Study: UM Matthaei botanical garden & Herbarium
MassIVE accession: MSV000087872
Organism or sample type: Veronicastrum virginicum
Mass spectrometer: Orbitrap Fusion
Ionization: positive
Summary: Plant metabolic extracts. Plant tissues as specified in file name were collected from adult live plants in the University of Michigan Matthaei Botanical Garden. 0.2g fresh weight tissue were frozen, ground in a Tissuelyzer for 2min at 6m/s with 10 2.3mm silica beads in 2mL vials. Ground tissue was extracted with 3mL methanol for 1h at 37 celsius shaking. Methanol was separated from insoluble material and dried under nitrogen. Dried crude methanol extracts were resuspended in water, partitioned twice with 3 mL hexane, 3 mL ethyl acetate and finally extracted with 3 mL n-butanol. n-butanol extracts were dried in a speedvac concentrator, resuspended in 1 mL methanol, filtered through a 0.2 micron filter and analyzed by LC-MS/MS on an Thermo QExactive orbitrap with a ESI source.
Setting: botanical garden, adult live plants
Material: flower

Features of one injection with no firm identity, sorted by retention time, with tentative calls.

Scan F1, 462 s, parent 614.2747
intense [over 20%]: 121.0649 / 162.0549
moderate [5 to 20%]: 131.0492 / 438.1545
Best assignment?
Ranked ion formulas (unconfirmed): C36H40NO8+, score 0.51. The first would be C36H39NO8 as [M+H]+. Under C36H40NO8+: main product ions: 438.1545 C24H24NO7+, 162.0549 C9H8NO2+, 121.0649 C8H9O+.

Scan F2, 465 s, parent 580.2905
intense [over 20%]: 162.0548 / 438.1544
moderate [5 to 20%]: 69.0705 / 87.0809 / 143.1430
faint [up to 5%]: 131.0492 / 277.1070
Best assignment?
Ranked ion formulas (unconfirmed): C33H42NO8+, score 0.61. The first would be C33H41NO8 as [M+H]+. Under C33H42NO8+: fragments: 438.1544 C24H24NO7+, 162.0548 C9H8NO2+, 143.1430 C9H19O+, 87.0809 C5H11O+, 69.0705 C5H9+.

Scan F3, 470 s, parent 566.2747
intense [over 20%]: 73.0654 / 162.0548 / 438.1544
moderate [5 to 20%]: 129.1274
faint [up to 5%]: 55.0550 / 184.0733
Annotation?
Ranked ion formulas (unconfirmed): C32H40NO8+, score 0.67. Under C32H40NO8+: fragments: 438.1544 C24H24NO7+, 162.0548 C9H8NO2+, 129.1274 C8H17O+, 73.0654 C4H9O+.

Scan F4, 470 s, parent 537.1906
intense [over 20%]: 131.0491
moderate [5 to 20%]: 103.0545 [C8H7+] / 111.0443 [C6H7O2+] / 241.0856 [C15H13O3+]
What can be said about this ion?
Tentative composition C33H29O7+. Estimated probability 0.57.
Possible structures for C33H28O7 [M+H]+ (probability): C=CC(=O)OCCc1ccc(C(=O)Oc2ccc3cc(-c4ccc(OCOC(=O)C(=C)C)cc4)ccc3c2)cc1 26% | C=CC(=O)OCOc1ccc(-c2ccc3cc(OC(=O)c4ccc(CCOC(=O)C(=C)C)cc4)ccc3c2)cc1 6% | none of these 68%

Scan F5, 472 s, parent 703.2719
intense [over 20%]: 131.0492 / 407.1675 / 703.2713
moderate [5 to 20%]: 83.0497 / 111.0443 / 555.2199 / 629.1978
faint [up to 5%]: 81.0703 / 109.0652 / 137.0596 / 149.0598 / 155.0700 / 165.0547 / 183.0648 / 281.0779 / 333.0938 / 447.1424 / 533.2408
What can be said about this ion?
Ranked ion formulas (unconfirmed): C34H43N2O14+, score 0.44. Low-mass fragments fit 111.0443 C6H7O2+, 109.0652 C7H9O+, 83.0497 C5H7O+, 81.0703 C6H9+.

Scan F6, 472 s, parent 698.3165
intense [over 20%]: 131.0492 / 259.0963 [C15H15O4+]
moderate [5 to 20%]: 83.0497 [C5H7O+] / 111.0443 [C6H7O2+] / 171.0804 [C12H11O+] / 199.0752 [C13H11O2+] / 407.1485 [C24H23O6+]
faint [up to 5%]: 213.0909 [C14H13O2+]
Which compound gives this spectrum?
Tentative composition C37H48NO12+. Estimated probability 0.58.

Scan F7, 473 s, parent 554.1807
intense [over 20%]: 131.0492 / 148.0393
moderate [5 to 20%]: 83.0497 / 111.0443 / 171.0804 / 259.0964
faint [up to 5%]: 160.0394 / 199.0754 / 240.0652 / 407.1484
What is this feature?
Ranked ion formulas (unconfirmed): C32H28NO8+, score 0.60. Under C32H28NO8+: fragments: 259.0964 C15H15O4+, 171.0804 C12H11O+, 148.0393 C8H6NO2+, 111.0443 C6H7O2+, 83.0497 C5H7O+.

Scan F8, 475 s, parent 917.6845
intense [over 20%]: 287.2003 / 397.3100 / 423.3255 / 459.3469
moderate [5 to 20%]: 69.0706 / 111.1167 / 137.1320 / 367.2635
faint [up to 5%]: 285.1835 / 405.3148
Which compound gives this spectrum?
Low-mass fragments fit 137.1320 C10H17+, 111.1167 C8H15+, 69.0706 C5H9+.
